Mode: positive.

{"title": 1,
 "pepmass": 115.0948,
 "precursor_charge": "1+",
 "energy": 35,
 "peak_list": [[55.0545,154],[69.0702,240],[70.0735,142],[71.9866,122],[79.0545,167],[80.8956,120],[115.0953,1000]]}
Ion formula C6H12NO+; adduct and structure open. What was isolated is the M+1 isotope of that ion. (p = 0.98) The spectrum may be mixed. RT = 16.6 min

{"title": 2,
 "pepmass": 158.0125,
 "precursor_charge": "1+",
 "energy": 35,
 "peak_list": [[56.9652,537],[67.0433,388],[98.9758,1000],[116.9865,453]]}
Likely inorganic or metal-containing ion. (p = 0.65). RT = 16.6 min

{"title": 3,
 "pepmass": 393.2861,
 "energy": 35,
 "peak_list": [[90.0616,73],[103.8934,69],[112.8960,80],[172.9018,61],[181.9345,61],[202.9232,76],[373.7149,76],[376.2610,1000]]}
Best ion formula, uncertain: C21H37N4O3+. A better scan would help confirm this. (p = 0.84). RT = 16.6 min.
Annotated peaks: 376.2610 = C21H34N3O3+ (loss of NH3)

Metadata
Sample origin: Vibrio cholerae
MS platform: Thermo Fusion Orbitrap
Method: hilic pos
Material: bacterial cells
Strain: N16961 background
Run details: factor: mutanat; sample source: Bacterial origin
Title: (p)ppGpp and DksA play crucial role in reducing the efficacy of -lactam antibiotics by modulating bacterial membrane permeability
